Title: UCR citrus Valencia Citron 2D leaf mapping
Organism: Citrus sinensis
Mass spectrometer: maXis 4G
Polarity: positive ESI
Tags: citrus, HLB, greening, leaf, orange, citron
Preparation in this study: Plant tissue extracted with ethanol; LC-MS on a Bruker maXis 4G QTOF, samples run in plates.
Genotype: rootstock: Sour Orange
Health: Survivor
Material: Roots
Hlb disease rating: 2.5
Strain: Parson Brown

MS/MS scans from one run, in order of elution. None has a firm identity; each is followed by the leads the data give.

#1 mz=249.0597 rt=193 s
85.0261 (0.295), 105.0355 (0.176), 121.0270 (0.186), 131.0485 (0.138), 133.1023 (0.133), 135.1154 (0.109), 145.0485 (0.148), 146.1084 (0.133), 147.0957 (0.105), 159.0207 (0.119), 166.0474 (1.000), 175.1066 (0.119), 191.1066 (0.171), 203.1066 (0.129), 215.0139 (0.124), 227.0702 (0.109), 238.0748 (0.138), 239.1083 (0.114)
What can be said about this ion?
Tentative composition C9H13O8+. Possibly formed in the source. Some main peaks are unassigned, so the spectrum may be mixed.

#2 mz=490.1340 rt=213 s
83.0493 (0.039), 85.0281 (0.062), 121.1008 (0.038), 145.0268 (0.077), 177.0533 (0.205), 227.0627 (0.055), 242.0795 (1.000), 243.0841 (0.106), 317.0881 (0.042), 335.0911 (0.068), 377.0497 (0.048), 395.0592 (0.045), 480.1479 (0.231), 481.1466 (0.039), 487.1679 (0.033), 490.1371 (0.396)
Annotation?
Low-mass fragments fit 85.0281 C4H5O2+. Tentative formulas, best first: C23H24NO11+ (78% of fragment height).

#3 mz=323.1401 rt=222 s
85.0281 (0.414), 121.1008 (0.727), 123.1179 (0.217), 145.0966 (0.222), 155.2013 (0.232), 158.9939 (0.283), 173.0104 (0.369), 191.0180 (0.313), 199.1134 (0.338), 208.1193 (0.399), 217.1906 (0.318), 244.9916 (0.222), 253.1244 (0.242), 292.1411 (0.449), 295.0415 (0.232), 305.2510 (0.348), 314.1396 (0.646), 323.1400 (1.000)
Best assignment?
Low-mass fragments fit 121.1008 C9H13+, 85.0281 C4H5O2+.

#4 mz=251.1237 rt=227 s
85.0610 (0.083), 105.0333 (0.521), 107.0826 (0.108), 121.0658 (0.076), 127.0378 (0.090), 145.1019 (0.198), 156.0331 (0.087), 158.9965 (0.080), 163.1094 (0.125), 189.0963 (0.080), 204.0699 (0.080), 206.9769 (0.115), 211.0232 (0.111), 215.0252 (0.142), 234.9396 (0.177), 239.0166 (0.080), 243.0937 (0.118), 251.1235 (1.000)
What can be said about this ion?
Not annotated.

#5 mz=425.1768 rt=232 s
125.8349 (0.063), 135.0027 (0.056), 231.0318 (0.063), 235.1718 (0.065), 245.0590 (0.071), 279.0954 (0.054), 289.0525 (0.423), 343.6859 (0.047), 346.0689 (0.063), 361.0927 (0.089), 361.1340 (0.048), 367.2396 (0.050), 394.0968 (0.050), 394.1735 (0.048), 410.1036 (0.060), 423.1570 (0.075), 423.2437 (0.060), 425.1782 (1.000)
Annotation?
Tentative composition C19H30NaO9+.

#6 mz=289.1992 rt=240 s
81.0696 (0.237) = C6H9+, 85.0496 (0.079), 95.0788 (0.096), 119.0879 (0.140), 133.1013 (0.127) = C10H13+ (C5H16O5 lost), 135.1140 (0.079), 151.0401 (0.075), 161.1306 (0.605) = C12H17+ (C3H12O5 lost), 162.1373 (0.099), 179.1406 (0.691) = C12H19O+ (C3H10O4 lost), 180.1469 (0.140), 187.0267 (0.066), 197.1518 (0.301) = C12H21O2+ (C3H8O3 lost), 229.0885 (0.077), 251.0746 (0.101), 253.1763 (0.090) = C15H25O3+ (2 H2O lost), 271.1887 (1.000) = C15H27O4+ (H2O lost), 272.1907 (0.147)
Identity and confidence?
Tentative composition C15H29O5+.

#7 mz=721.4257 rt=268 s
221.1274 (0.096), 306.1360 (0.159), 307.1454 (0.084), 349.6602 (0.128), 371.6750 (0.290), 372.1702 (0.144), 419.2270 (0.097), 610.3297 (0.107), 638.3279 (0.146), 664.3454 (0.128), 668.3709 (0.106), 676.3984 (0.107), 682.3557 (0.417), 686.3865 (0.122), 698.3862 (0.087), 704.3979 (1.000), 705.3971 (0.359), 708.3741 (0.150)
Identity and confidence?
Precursor loses NH3 to 704.3979, H2O + NH3 to 686.3865, CH3NO to 676.3984.

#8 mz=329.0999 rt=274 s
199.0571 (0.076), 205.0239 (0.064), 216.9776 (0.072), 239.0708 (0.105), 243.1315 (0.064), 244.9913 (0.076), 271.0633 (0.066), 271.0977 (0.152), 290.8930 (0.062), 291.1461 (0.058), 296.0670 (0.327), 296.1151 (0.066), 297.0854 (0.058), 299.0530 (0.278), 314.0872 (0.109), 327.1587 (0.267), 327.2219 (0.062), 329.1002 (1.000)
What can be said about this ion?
Tentative composition C18H17O6+.

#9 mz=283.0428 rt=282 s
99.9825 (0.107), 128.0293 (0.275) = C6H4F2N+ (C7H6ClNO lost), 162.9927 (0.117) = C9H4ClO+ (C4H6F2N2 lost), 166.1307 (0.117), 168.0584 (0.107), 185.0605 (0.138), 203.0520 (0.201), 204.0595 (0.131) = C12H8F2N+ (CH2ClNO lost), 205.0684 (0.299), 218.0121 (0.185), 238.0226 (0.218) = C12H7ClF2N+ (CH3NO lost), 240.0357 (0.128) = C12H9ClF2N+ (HNCO lost), 241.0393 (0.225), 244.9850 (0.141), 266.0139 (0.208) = C13H7ClF2NO+ (NH3 lost), 267.0249 (0.124), 272.1028 (0.107), 283.0417 (1.000) = precursor
Identity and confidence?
Tentative composition C13H10ClF2N2O+.

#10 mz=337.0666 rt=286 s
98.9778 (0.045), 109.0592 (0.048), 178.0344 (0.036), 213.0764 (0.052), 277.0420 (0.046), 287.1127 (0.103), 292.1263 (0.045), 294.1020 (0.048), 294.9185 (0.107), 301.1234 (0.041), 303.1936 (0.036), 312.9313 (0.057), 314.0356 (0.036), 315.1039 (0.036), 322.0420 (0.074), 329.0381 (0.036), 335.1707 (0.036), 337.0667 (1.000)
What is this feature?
Composition C17H14NaO6+; not identified further. This ion alone may not settle the call.

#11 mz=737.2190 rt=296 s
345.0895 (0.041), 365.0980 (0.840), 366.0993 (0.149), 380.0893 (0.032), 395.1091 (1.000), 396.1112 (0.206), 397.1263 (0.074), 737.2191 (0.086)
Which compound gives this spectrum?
Tentative formulas, best first: C41H37O13+ (95% of fragment height).

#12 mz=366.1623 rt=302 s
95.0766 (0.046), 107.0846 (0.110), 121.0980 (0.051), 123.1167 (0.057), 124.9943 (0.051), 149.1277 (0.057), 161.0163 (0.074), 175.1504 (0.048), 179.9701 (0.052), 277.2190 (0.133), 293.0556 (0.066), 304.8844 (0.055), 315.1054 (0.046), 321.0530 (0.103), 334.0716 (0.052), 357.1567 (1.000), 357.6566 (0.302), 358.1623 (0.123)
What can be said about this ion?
Low-mass fragments fit 123.1167 C9H15+, 107.0846 C8H11+.

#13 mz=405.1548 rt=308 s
183.0299 (0.075), 191.0685 (0.043) = C11H11O3+, 211.0241 (0.183), 226.0456 (0.147), 229.0361 (0.037), 241.0692 (1.000) = C11H13O6+ (C10H12O2 lost), 242.0801 (0.043), 244.0565 (0.041), 285.1041 (0.037), 341.0997 (0.049) = C19H17O6+ (C2H8O2 lost), 350.8676 (0.041), 369.1022 (0.045), 370.1033 (0.042), 373.0981 (0.060), 374.1026 (0.059), 387.1093 (0.044), 403.1387 (0.600), 405.1541 (0.697) = precursor
What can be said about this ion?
Likely formula C21H24O8 ([M+H]+, ion C21H25O8+). A better scan would help confirm this.
Possible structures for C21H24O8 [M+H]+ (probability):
- COc1ccc(C=CC(=O)c2c(O)c(OC)c(OC)c(OC)c2OC)c(OC)c1 0.10
- COc1ccc(C=CC(=O)c2c(O)c(OC)c(OC)c(OC)c2OC)cc1OC 0.09
- COc1c(C)cc(C2CC(=O)c3c(OC)c(OC)c(OC)c(OC)c3O2)cc1O 0.09
- Citromitin, COc1ccc(C2CC(=O)c3c(OC)c(OC)c(OC)c(OC)c3O2)cc1OC 0.08
- COc1cc(C=CC(=O)c2c(O)c(OC)c(OC)c(OC)c2OC)cc(OC)c1 0.04
- something else 0.60

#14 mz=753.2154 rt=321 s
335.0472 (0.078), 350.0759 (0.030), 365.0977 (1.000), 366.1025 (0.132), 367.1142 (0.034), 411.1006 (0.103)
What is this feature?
Tentative formulas, best first: C32H42NaO19+ (87% of fragment height).

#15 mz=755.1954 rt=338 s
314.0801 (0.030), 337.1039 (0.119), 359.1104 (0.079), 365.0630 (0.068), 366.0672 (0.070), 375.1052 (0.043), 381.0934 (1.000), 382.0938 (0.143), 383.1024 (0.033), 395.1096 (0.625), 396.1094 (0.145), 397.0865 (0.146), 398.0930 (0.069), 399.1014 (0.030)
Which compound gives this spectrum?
Tentative formulas, best first: C40H35O15+ (94% of fragment height).
